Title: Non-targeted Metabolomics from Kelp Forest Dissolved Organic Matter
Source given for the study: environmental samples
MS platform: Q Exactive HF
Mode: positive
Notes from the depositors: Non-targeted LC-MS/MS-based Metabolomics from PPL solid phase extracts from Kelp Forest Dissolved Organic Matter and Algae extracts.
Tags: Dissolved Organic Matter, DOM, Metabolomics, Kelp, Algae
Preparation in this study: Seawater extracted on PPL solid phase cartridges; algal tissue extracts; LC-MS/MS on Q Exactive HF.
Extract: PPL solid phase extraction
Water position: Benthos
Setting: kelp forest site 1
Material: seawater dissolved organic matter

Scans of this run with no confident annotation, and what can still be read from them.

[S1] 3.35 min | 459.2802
89.0602:999[C4H9O2+] 133.0862:351[C6H13O3+] 74.0971:109 87.0447:78[C4H7O2+] 86.0970:50 177.1124:33 72.0815:24 130.0866:23 159.0791:17 73.0657:17 116.0710:16 57.0705:16 185.0957:16 188.9926:15 153.0554:15 117.0553:15 95.0495:14 83.9090:13 134.0272:13 123.8378:13 55.0187:12
Best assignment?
[M+H]+ of C20H42O11, probably decaethylene glycol, OCCOCCOCCOCCOCCOCCOCCOCCOCCOCCO. Class: Organooxygen compounds. Confidence 0.89.
Candidates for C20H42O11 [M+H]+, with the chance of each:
- decaethylene glycol, OCCOCCOCCOCCOCCOCCOCCOCCOCCOCCO, p=89%
- something else, p=11%

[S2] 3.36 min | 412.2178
74.0970:999 57.0706:123[C4H9+] 219.1099:58 86.0969:28 377.1247:28 83.0497:27 69.0340:26 334.0929:26 274.0703:26 253.1204:25 97.0288:24 334.1354:24 303.3235:23 109.0649:23 394.1487:23 203.0695:23 70.0653:22 201.1255:22 136.0755:22 362.1268:22 154.0865:21 102.0557:21 175.0753:19 285.1124:18 150.9890:18 81.0705:18 85.8848:17 95.0856:17 95.0496:17 147.0812:17 84.0803:17 52.9393:13
Which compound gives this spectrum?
Best ion formula, uncertain: C17H34NO10+. The call may need more than this one scan. Confidence 0.53.

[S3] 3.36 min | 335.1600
335.1595:999[C17H23N2O5+ (precursor)] 219.1141:227[C12H15N2O2+] 303.1337:179[C16H19N2O4+ loss of CH4O] 275.1386:168 173.0963:104[C12H13O+] 229.0826:102[C9H13N2O5+] 215.1041:97[C9H15N2O4+] 145.1015:96[C11H13+] 275.1001:95 303.0959:93 317.1469:91 187.0764:79[C12H11O2+] 201.0916:74[C13H13O2+] 157.1014:72[C12H13+] 229.1230:70[C15H17O2+] 257.0847:70 257.1198:70 175.0756:67[C11H11O2+] 159.0807:66[C11H11O+] 187.1122:65[C13H15O+] 317.1098:65 119.0859:63[C9H11+] 289.1114:62 261.1203:60 307.1294:60[C15H19N2O5+ loss of C2H4] 143.0857:59[C11H11+] 171.1169:57[C13H15+] 171.0808:54[C12H11O+] 271.0989:53 189.0914:51[C12H13O2+] 185.0967:51[C13H13O+] 85.0292:51[C4H5O2+] 159.1166:50[C12H15+] 199.1126:49[C14H15O+] 183.0805:48[C13H11O+] 99.0446:48[C5H7O2+]
Which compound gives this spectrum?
Best ion formula, uncertain: C17H23N2O5+. Confidence 0.69.
